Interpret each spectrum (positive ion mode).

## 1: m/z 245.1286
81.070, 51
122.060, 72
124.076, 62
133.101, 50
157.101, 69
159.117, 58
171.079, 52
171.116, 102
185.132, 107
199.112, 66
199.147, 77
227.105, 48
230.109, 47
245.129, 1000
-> Tentative composition C14H17N2O2+. Observed at 8.4 min.

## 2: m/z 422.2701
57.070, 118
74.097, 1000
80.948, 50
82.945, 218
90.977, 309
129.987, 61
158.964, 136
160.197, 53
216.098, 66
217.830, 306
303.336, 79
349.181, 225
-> Low-mass fragments fit 74.097 C4H12N+, 57.070 C4H9+. Formula: undetermined. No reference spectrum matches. Observed at 12.6 min.

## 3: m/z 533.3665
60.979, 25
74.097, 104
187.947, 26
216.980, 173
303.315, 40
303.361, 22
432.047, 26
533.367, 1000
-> The ion is C26H54NaO9+. This ion alone may not settle the call. Observed at 9.9 min.

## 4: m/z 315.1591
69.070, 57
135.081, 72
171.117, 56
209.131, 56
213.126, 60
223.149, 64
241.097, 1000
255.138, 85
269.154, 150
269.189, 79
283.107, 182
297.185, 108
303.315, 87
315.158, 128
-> Likely formula C19H22O4 ([M+H]+, ion C19H23O4+). Some main peaks are unassigned, so the spectrum may be mixed. Observed at 8.5 min.

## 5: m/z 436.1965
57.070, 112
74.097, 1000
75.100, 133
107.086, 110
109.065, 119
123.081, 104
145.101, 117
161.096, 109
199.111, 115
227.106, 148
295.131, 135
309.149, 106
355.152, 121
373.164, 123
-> Tentative composition C22H30NO8+. Observed at 5.4 min.
Peak assignments: 309.149 C20H21O3+; 227.106 C15H15O2+; 161.096 C11H13O+; 145.101 C11H13+; 123.081 C8H11O+; 109.065 C7H9O+; 107.086 C8H11+; 57.070 C4H9+

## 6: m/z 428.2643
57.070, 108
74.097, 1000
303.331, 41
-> Tentative composition C22H38NO7+. Observed at 6.6 min.
Peak assignments: 74.097 C4H12N+; 57.070 C4H9+

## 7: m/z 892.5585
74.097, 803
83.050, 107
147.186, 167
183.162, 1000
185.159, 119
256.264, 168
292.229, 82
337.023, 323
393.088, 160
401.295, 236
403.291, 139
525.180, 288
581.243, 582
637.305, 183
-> Low-mass fragments fit 83.050 C5H7O+, 74.097 C4H12N+. Formula: undetermined. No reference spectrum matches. Observed at 10.8 min.

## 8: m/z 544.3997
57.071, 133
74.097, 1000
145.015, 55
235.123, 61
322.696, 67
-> Tentative composition C33H54NO5+. Observed at 11.1 min.
Peak assignments: 74.097 C4H12N+; 57.071 C4H9+

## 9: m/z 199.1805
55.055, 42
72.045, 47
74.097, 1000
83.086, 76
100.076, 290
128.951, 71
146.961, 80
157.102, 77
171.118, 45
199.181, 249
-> Likely formula C11H22N2O ([M+H]+, ion C11H23N2O+). Class: Organic carbonic acids and derivatives. This scan alone may not settle the call. Observed at 9.5 min.
Structure candidates for C11H22N2O [M+H]+, most likely first: 3-cyclohexyl-1,1-diethylurea, CCN(CC)C(=O)NC1CCCCC1 (0.41); none of these (0.59)
Peak assignments: 199.181 C11H23N2O+ precursor; 100.076 C5H10NO+ loss of C6H13N; 83.086 C6H11+; 74.097 C4H12N+; 72.045 C3H6NO+; 55.055 C4H7+

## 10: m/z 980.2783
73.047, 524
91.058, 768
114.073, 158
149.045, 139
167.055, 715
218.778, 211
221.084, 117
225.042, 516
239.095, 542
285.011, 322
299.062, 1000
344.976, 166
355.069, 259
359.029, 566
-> Reads as siloxane background ion. Observed at 13.3 min.

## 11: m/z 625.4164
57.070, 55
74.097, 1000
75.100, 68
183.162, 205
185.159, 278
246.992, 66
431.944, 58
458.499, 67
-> Low-mass fragments fit 74.097 C4H12N+, 57.070 C4H9+. Formula: undetermined. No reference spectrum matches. Observed at 8.0 min.

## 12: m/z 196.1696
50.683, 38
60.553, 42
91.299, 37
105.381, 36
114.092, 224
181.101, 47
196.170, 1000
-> Likely formula C12H21NO ([M+H]+, ion C12H22NO+). This scan alone may not settle the call. Observed at 7.6 min.
Peak assignments: 196.170 C12H22NO+ precursor; 114.092 C6H12NO+ loss of C6H10

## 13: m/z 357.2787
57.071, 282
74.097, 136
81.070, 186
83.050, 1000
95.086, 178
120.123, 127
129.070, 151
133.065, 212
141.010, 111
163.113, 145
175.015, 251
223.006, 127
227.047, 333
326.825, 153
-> Tentative composition C24H37O2+. Observed at 10.1 min.
Peak assignments: 163.113 C11H15O+; 133.065 C9H9O+; 129.070 C10H9+; 95.086 C7H11+; 83.050 C5H7O+; 81.070 C6H9+; 57.071 C4H9+

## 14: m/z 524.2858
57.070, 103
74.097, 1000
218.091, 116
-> Low-mass fragments fit 74.097 C4H12N+, 57.070 C4H9+. Formula: undetermined. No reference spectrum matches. Observed at 7.2 min.

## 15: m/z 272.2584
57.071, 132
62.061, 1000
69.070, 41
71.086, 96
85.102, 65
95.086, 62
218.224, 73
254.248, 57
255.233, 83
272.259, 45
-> [M+H]+ of C16H33NO2; a weak lead is Myristoyl Ethanolamide, CCCCCCCCCCCCCC(=O)NCCO or something close to it. Class: Organonitrogen compounds. Observed at 10.1 min.
Structure candidates for C16H33NO2 [M+H]+, most likely first: Myristoyl Ethanolamide, CCCCCCCCCCCCCC(=O)NCCO (0.46); none of these (0.54)
Peak assignments: 272.259 C16H34NO2+ precursor; 255.233 C16H31O2+ loss of NH3; 254.248 C16H32NO+ loss of H2O; 95.086 C7H11+; 85.102 C6H13+; 71.086 C5H11+; 69.070 C5H9+; 62.061 C2H8NO+; 57.071 C4H9+

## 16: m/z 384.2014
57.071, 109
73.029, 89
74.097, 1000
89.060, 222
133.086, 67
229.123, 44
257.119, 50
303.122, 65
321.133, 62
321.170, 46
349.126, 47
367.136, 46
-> Tentative composition C19H30NO7+. Observed at 4.8 min.
Peak assignments: 321.170 C18H25O5+ loss of CH5NO2; 257.119 C16H17O3+; 133.086 C6H13O3+; 89.060 C4H9O2+; 73.029 C3H5O2+; 57.071 C4H9+

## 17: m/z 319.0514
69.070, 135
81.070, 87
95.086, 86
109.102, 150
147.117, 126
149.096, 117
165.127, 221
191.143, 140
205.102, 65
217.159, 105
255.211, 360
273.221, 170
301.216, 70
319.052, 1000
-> Low-mass fragments fit 109.102 C8H13+, 95.086 C7H11+, 81.070 C6H9+, 69.070 C5H9+. Formula: undetermined. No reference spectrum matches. Observed at 10.0 min.

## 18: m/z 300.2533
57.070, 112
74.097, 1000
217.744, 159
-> Likely formula C17H33NO3 ([M+H]+, ion C17H34NO3+). Observed at 7.5 min.
Peak assignments: 74.097 C4H12N+; 57.070 C4H9+

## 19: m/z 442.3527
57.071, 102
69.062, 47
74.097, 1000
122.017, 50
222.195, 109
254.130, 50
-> Tentative composition C25H48NO5+. Observed at 9.5 min.
Peak assignments: 74.097 C4H12N+; 57.071 C4H9+

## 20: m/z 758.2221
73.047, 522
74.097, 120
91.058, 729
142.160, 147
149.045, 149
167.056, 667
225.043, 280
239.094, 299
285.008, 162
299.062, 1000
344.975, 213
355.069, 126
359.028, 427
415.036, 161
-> Reads as siloxane background ion. Observed at 12.8 min.

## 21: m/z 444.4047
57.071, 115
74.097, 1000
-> Tentative composition C26H54NO4+. This scan alone may not settle the call. Observed at 11.4 min.
Peak assignments: 74.097 C4H12N+; 57.071 C4H9+

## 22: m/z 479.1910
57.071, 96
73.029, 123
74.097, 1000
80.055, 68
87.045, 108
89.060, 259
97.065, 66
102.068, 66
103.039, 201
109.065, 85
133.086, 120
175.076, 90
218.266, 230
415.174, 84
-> Low-mass fragments fit 133.086 C6H13O3+, 109.065 C7H9O+, 103.039 C4H7O3+, 97.065 C6H9O+, 89.060 C4H9O2+, 87.045 C4H7O2+, 74.097 C4H12N+, 73.029 C3H5O2+. Possible markers: 89.060 (polyethylene glycol unit). Formula: undetermined. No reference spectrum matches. Observed at 5.0 min.

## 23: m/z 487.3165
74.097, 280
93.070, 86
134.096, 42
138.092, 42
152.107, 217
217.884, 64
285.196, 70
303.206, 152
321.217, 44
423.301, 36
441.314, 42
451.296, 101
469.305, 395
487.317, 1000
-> The ion is C28H43N2O5+. Observed at 5.1 min.
Peak assignments: 487.317 C28H43N2O5+ precursor; 451.296 C28H39N2O3+ loss of 2 H2O; 441.314 C27H41N2O3+ loss of CH2O2; 423.301 C27H39N2O2+ loss of CH2O2 + H2O; 321.217 C18H29N2O3+; 152.107 C9H14NO+; 138.092 C8H12NO+; 134.096 C9H12N+; 93.070 C7H9+; 74.097 C4H12N+

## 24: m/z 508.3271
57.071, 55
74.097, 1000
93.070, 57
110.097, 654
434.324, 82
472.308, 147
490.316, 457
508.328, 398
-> Precursor loses 2 H2O to 472.308. Low-mass fragments fit 110.097 C7H12N+, 93.070 C7H9+, 74.097 C4H12N+, 57.071 C4H9+. Formula: undetermined. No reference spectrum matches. Observed at 5.0 min.

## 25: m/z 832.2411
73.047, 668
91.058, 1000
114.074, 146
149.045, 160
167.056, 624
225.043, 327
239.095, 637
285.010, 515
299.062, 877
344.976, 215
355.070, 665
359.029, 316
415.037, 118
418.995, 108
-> Reads as siloxane background ion. Observed at 12.9 min.

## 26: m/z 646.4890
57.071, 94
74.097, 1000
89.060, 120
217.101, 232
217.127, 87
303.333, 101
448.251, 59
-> Formula candidates: C35H68NO9+ 0.64. Under C35H68NO9+: fragments: 217.101 C17H13+, 74.097 C4H12N+, 57.071 C4H9+. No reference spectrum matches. Observed at 10.3 min.

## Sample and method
Source given for the study: environmental samples
Acquired on: Q Exactive HF
Preparation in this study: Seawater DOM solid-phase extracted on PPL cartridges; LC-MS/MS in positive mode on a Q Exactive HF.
Setting: ocean cast 67
Extract: PPL solid-phase extraction
Method: LC-MS/MS positive mode, Q Exactive HF
Material: seawater dissolved organic matter
Project: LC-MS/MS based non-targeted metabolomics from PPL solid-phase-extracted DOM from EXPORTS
